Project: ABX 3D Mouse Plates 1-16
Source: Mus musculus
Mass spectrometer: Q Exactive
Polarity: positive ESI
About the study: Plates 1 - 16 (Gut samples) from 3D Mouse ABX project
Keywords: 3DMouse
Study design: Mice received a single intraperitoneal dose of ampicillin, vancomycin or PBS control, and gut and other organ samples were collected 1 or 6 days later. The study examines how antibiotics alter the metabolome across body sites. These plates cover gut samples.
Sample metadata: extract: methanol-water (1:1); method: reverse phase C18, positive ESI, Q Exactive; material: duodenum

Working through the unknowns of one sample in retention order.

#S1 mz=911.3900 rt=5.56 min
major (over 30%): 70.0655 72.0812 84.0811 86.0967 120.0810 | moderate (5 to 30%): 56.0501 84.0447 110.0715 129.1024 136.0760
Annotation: Fragments with one fitting formula: 136.0760 C8H10NO+, 120.0810 C8H10N+, 110.0715 C5H8N3+, 86.0967 C5H12N+, 84.0811 C5H10N+, 84.0447 C4H6NO+, 72.0812 C4H10N+, 70.0655 C4H8N+, 56.0501 C3H6N+. Possible markers: 136.0760 (tyrosine immonium), 120.0810 (phenylalanine immonium), 110.0715 (histidine immonium). No confident formula. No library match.

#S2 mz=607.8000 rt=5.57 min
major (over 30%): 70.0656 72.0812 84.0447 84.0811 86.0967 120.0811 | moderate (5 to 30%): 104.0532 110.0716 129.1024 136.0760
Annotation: Fragments with one fitting formula: 136.0760 C8H10NO+, 120.0811 C8H10N+, 110.0716 C5H8N3+, 86.0967 C5H12N+, 84.0811 C5H10N+, 84.0447 C4H6NO+, 72.0812 C4H10N+, 70.0656 C4H8N+. Possible markers: 136.0760 (tyrosine immonium), 120.0811 (phenylalanine immonium), 110.0716 (histidine immonium). No confident formula. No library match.

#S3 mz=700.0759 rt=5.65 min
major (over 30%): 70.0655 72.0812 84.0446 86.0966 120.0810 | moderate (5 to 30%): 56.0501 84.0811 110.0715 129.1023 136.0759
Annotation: Fragments with one fitting formula: 136.0759 C8H10NO+, 120.0810 C8H10N+, 110.0715 C5H8N3+, 86.0966 C5H12N+, 84.0811 C5H10N+, 84.0446 C4H6NO+, 72.0812 C4H10N+, 70.0655 C4H8N+, 56.0501 C3H6N+. Possible markers: 136.0759 (tyrosine immonium), 120.0810 (phenylalanine immonium), 110.0715 (histidine immonium). No confident formula. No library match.

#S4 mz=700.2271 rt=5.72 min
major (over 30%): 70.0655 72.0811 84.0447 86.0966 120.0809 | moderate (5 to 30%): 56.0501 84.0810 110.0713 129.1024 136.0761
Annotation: Fragments with one fitting formula: 136.0761 C8H10NO+, 120.0809 C8H10N+, 110.0713 C5H8N3+, 86.0966 C5H12N+, 84.0810 C5H10N+, 84.0447 C4H6NO+, 72.0811 C4H10N+, 70.0655 C4H8N+, 56.0501 C3H6N+. Possible markers: 136.0761 (tyrosine immonium), 120.0809 (phenylalanine immonium), 110.0713 (histidine immonium). No confident formula. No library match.

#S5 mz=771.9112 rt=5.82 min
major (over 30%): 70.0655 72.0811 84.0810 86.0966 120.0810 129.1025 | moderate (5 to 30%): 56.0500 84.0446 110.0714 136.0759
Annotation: Fragments with one fitting formula: 136.0759 C8H10NO+, 120.0810 C8H10N+, 110.0714 C5H8N3+, 86.0966 C5H12N+, 84.0810 C5H10N+, 84.0446 C4H6NO+, 72.0811 C4H10N+, 70.0655 C4H8N+, 56.0500 C3H6N+. Possible markers: 136.0759 (tyrosine immonium), 120.0810 (phenylalanine immonium), 110.0714 (histidine immonium). No confident formula. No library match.

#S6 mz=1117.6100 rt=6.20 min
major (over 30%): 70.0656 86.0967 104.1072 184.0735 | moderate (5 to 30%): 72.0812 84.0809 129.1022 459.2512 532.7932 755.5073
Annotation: Fragments with one fitting formula: 104.1072 C5H14NO+, 86.0967 C5H12N+, 84.0809 C5H10N+, 72.0812 C4H10N+, 70.0656 C4H8N+. Possible markers: 104.1072 (choline), 84.0809 (lysine or pipecolate immonium), 70.0656 (proline immonium). No confident formula. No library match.

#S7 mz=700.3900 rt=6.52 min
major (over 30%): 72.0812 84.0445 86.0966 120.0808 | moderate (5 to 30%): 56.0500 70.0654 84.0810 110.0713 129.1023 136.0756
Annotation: Fragments with one fitting formula: 120.0808 C8H10N+, 110.0713 C5H8N3+, 86.0966 C5H12N+, 84.0810 C5H10N+, 84.0445 C4H6NO+, 72.0812 C4H10N+, 70.0654 C4H8N+, 56.0500 C3H6N+. Possible markers: 120.0808 (phenylalanine immonium), 110.0713 (histidine immonium), 86.0966 (leucine or isoleucine immonium). No confident formula. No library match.

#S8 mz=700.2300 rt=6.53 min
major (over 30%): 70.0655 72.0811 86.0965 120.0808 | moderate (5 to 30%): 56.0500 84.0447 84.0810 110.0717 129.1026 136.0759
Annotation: Fragments with one fitting formula: 136.0759 C8H10NO+, 120.0808 C8H10N+, 86.0965 C5H12N+, 84.0810 C5H10N+, 84.0447 C4H6NO+, 72.0811 C4H10N+, 70.0655 C4H8N+, 56.0500 C3H6N+. Possible markers: 136.0759 (tyrosine immonium), 120.0808 (phenylalanine immonium), 86.0965 (leucine or isoleucine immonium). Formula candidates: C35H39N3NaO9S+ 0.22. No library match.

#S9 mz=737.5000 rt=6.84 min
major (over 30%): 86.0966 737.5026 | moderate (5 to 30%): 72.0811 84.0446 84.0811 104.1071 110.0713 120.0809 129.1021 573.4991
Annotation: Fragments with one fitting formula: 120.0809 C8H10N+, 110.0713 C5H8N3+, 104.1071 C5H14NO+, 86.0966 C5H12N+, 84.0811 C5H10N+, 84.0446 C4H6NO+, 72.0811 C4H10N+. Possible markers: 120.0809 (phenylalanine immonium), 110.0713 (histidine immonium), 104.1071 (choline). No confident formula. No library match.

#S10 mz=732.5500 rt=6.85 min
major (over 30%): 89.0598 [C4H9O2+] 133.0861 [C6H13O3+] | moderate (5 to 30%): 72.0812 86.0966 87.0441 [C4H7O2+] 104.1070 177.1127 [C8H17O4+] | minor (up to 5%): 70.0656 84.0447 129.1023
Annotation: Tentatively CCCCCCCCCCCCOCCOCCOCCOCCOCCOCCOCCOCCOCCOCCOCCOCCO or a related isomer (C36H74O13, [M+NH4]+). Likely class: Organooxygen compounds.
Chance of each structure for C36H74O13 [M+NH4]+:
  CCCCCCCCCCCCOCCOCCOCCOCCOCCOCCOCCOCCOCCOCCOCCOCCO, p=0.57
  CCCCCCCCCCCCC(O)COCCOCCOCCOCCOCCOCCOCCOCCOCCOCCOCCO, p=0.03
  none of these, p=0.40

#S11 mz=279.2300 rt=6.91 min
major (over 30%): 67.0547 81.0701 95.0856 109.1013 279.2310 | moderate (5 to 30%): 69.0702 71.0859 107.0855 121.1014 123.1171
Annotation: Fragments with one fitting formula: 107.0855 C8H11+, 95.0856 C7H11+, 71.0859 C5H11+, 69.0702 C5H9+, 67.0547 C5H7+. No confident formula. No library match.

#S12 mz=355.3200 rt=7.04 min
major (over 30%): 57.0704 [C4H9+] 71.0859 [C5H11+] 355.3221 [C22H43O3+ precursor] | moderate (5 to 30%): 85.1015 [C6H13+] 95.0860 [C7H11+] 109.1017 [C8H13+] 111.1171 [C8H15+] 113.9638 189.8732 218.2731
Annotation: C22H43O3+; most likely C22H44O4 as [M+H-H2O]+. No structure assigned. Likely class: Glycerolipids.

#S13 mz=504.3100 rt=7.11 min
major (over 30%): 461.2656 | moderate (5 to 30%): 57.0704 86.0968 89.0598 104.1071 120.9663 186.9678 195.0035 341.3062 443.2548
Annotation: Fragments with one fitting formula: 104.1071 C5H14NO+, 89.0598 C4H9O2+, 86.0968 C5H12N+, 57.0704 C4H9+. Formula candidates: C25H47NO7P+ 0.19. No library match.

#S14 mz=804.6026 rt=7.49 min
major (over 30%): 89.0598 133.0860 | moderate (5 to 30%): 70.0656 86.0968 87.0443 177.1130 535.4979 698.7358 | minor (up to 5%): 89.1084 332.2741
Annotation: Fragments with one fitting formula: 133.0860 C6H13O3+, 89.0598 C4H9O2+, 87.0443 C4H7O2+, 86.0968 C5H12N+, 70.0656 C4H8N+. Possible markers: 133.0860 (polyethylene glycol unit), 89.0598 (polyethylene glycol unit), 86.0968 (leucine or isoleucine immonium). No confident formula. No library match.

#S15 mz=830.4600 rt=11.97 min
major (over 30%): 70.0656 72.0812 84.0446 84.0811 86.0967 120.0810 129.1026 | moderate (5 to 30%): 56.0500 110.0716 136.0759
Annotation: Fragments with one fitting formula: 136.0759 C8H10NO+, 120.0810 C8H10N+, 110.0716 C5H8N3+, 86.0967 C5H12N+, 84.0811 C5H10N+, 84.0446 C4H6NO+, 72.0812 C4H10N+, 70.0656 C4H8N+, 56.0500 C3H6N+. Possible markers: 136.0759 (tyrosine immonium), 120.0810 (phenylalanine immonium), 110.0716 (histidine immonium). No confident formula. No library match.
